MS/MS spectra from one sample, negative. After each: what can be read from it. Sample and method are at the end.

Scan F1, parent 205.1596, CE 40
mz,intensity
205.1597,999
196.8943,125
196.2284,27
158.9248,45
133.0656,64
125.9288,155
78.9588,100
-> C14H21O-; most likely C14H22O as [M-H]-. No structure assigned. tR 826 s.

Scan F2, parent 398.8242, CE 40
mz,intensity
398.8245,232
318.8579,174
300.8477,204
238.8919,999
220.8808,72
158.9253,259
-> Reads as inorganic or metal-containing ion. tR 827 s.

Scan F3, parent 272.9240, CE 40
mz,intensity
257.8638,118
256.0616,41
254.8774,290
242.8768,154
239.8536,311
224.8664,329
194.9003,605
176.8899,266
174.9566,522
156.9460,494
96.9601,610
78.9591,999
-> Reads as inorganic or metal-containing ion. The spectrum may be mixed. tR 828 s.

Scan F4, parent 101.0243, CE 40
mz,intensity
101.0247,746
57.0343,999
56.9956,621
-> Ion formula C4H5O3-; adduct and structure open. This scan alone may not settle the call. The spectrum may be mixed. tR 828 s.
Peak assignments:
- m/z 57.0343 C3H5O- (CO2 lost)
- m/z 101.0247 C4H5O3- (precursor)

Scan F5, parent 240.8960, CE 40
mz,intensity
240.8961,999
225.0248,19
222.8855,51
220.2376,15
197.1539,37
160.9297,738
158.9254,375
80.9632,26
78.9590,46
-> Reads as inorganic or metal-containing ion. tR 828 s.

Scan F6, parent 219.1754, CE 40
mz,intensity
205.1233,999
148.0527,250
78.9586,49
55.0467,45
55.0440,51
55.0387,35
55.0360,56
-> Tentative composition C15H23O-. Some main peaks are unassigned, so the spectrum may be mixed. tR 829 s.

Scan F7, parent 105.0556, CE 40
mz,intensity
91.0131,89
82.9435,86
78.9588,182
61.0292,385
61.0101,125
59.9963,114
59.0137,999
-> Tentatively Diethylene glycol, OCCOCCO or a related isomer (C4H10O3, [M-H]-). Class: Organooxygen compounds. tR 830 s.
Structure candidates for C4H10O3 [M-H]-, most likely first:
- 0.49 Diethylene glycol, OCCOCCO
- 0.51 not listed
Peak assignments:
- m/z 59.0137 C2H3O2- (C2H6O lost)
- m/z 61.0292 C2H5O2- (C2H4O lost)

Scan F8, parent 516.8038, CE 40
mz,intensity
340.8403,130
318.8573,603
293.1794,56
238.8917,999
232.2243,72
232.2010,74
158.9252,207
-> Reads as inorganic or metal-containing ion. tR 830 s.

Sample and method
Mass spectrometer: Thermo Q Exactive HF-X Orbitrap
Run type: pooled QC
Method: data-dependent MS/MS, negative mode
This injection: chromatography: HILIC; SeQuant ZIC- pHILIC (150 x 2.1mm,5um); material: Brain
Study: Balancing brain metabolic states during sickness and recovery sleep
